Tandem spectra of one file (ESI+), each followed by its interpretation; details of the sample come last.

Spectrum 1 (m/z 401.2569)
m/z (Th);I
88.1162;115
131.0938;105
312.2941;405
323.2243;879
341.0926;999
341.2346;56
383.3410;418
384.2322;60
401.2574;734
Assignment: Ion formula probably C18H40O7P+. The selected precursor is its M+2 isotope peak. tR 188 s.

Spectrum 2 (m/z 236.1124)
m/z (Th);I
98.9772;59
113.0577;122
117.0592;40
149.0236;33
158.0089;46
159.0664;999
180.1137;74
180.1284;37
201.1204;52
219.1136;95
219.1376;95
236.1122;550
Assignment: Ion formula C9H18NO6+; adduct and structure open. This scan alone may not settle the call. tR 190 s.

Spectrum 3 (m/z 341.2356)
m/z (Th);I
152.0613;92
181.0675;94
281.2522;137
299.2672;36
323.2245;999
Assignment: Probably not a sample metabolite as such: calcium adduct ion, CaC18H37O3+. (p = 0.53). tR 191 s.

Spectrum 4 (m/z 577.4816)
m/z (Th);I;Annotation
277.2068;32;
279.2322;34;C18H31O2+
293.2477;21;
403.3611;35;
405.3654;63;
405.3901;39;
419.3907;102;C28H51O2+ (C8H14O3 lost)
421.3362;20;
435.3459;42;C27H47O4+ (C9H18O lost)
447.3505;35;
449.3596;59;
523.4525;28;C36H59O2+ (3 H2O lost)
541.4344;30;
541.4620;49;C36H61O3+ (2 H2O lost)
559.4734;594;C36H63O4+ (H2O lost)
577.4826;999;precursor
Assignment: Ion formula probably C36H65O5+. (p = 0.56). tR 191 s.

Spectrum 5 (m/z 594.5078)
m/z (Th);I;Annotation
279.2308;37;
347.2941;37;
405.3751;117;
419.3968;47;
435.3467;38;
447.3391;30;
477.3972;76;
513.4678;63;C35H61O2+ (CH7NO3 lost)
523.4555;70;
541.4683;85;
559.4741;999;C36H63O4+ (H2O + NH3 lost)
577.4821;799;C36H65O5+ (NH3 lost)
Assignment: C36H68NO5+; most likely C36H64O5 as [M+NH4]+. No structure assigned. (p = 0.85). tR 191 s.

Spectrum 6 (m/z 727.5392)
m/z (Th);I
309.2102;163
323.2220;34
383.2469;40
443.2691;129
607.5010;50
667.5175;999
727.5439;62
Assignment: Precursor loses C2H4O2 to 667.5175. Ranked ion formulas (unconfirmed): C40H76N2O7P+ (100% of fragment height). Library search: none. tR 192 s.

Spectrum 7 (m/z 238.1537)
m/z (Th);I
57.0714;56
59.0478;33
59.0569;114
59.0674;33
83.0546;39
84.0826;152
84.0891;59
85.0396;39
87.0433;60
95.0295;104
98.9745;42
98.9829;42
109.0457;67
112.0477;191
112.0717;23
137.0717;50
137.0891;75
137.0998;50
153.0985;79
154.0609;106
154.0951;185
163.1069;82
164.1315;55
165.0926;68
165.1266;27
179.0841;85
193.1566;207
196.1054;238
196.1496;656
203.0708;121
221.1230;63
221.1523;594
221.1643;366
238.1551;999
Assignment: By mass alone: 154.0609 C6H8N3O2+, 87.0433 C4H7O2+, 85.0396 C3H5N2O+. Formula: undetermined. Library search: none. tR 192 s.

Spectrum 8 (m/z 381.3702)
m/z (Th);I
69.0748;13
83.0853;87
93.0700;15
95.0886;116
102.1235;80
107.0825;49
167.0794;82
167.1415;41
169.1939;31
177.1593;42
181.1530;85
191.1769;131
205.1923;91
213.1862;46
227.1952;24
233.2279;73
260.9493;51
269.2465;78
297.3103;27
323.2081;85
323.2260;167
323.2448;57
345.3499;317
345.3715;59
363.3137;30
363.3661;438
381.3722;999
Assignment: Ion formula probably C25H49O2+. This scan alone may not settle the call. tR 193 s.

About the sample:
Study organism: Homo sapiens
Study design: Obese subfertile women underwent a very low energy diet with liquid meal replacement or standard dietary counseling and education. Plasma was profiled before and after the intervention to assess metabolic effects of weight reduction.
Title: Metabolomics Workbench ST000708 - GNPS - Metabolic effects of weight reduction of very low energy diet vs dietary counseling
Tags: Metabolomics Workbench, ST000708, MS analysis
